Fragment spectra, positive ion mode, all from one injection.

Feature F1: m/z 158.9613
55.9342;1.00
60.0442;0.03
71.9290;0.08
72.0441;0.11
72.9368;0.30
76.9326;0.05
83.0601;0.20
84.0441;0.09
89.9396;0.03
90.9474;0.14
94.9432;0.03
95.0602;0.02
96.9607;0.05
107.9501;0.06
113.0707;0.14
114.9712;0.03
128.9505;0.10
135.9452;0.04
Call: Likely inorganic or metal-containing ion. Retention time: 95 s.

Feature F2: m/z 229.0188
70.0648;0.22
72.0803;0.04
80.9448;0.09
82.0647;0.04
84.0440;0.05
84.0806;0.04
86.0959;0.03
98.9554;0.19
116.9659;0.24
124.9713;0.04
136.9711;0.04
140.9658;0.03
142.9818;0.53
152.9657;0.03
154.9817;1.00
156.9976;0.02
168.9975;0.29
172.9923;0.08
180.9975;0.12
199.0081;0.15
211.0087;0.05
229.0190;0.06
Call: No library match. Formula: undetermined. Neutral losses: CH2O to 199.0081, C2H4O2 to 168.9975. Retention time: 95 s.

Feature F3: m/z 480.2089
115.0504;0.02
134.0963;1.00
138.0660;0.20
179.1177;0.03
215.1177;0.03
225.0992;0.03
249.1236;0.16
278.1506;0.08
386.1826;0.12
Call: Ion formula probably C21H30N5O8+. This ion alone may not settle the call. Retention time: 97 s.
Peak assignments: 134.0963: C9H12N+; 138.0660: C6H8N3O+; 249.1236: C13H17N2O3+; 386.1826: C19H24N5O4+ loss of C2H6O4

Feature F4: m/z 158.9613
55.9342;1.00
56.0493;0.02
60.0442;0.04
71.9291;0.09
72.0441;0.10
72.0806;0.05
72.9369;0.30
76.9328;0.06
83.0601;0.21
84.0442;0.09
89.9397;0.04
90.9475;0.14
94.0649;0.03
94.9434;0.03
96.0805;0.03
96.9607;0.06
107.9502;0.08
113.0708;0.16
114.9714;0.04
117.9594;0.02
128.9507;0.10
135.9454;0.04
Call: Likely inorganic or metal-containing ion. Retention time: 99 s.

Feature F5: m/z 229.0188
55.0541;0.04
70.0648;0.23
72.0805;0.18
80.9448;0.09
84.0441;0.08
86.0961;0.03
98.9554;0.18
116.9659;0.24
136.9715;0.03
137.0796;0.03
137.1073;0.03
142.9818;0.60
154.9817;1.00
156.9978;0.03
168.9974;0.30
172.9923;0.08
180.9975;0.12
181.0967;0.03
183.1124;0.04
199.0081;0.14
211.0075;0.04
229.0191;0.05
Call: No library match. Formula: undetermined. Neutral losses: CH2O to 199.0081, C2H4O2 to 168.9974. Retention time: 99 s.

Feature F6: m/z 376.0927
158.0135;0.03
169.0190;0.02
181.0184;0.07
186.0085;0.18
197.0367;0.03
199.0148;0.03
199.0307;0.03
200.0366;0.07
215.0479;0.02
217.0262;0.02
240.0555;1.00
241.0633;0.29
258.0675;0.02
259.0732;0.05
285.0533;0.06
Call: Likely iron adduct ion: FeC13H24N2O7+. Retention time: 100 s.

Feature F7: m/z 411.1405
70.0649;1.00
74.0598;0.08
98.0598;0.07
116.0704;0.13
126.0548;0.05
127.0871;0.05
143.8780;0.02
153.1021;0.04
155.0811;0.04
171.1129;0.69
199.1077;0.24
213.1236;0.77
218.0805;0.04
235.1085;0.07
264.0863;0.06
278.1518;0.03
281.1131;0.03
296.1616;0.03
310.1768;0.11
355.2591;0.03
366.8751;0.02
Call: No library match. Candidate ion formulas, none certain: C18H23N2O9+ 0.16. Fragments with one fitting formula: 171.1129 C8H15N2O2+, 116.0704 C5H10NO2+, 98.0598 C5H8NO+, 74.0598 C3H8NO+, 70.0649 C4H8N+. Retention time: 101 s.

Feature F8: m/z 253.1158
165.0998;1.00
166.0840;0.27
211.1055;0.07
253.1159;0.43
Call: [M+Na]+ of C10H18N2O4, probably N,N'-Diacetyl-lysine, CC(=O)NCCCCC(NC(C)=O)C(=O)O. Retention time: 102 s.
Ranked candidates for C10H18N2O4 [M+Na]+: N,N'-Diacetyl-lysine, CC(=O)NCCCCC(NC(C)=O)C(=O)O: 0.80; not listed: 0.20
Peak assignments: 165.0998: C7H14N2NaO+ loss of C3H4O3; 166.0840: C7H13NNaO2+ loss of C3H5NO2; 211.1055: C8H16N2NaO3+ loss of C2H2O; 253.1159: C10H18N2NaO4+ precursor

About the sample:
Organism or sample type: Amycolatopsis japonicum
Instrument: Orbitrap ID-X
Preparation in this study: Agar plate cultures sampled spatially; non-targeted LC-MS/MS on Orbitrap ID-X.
Setting: agar plate
Data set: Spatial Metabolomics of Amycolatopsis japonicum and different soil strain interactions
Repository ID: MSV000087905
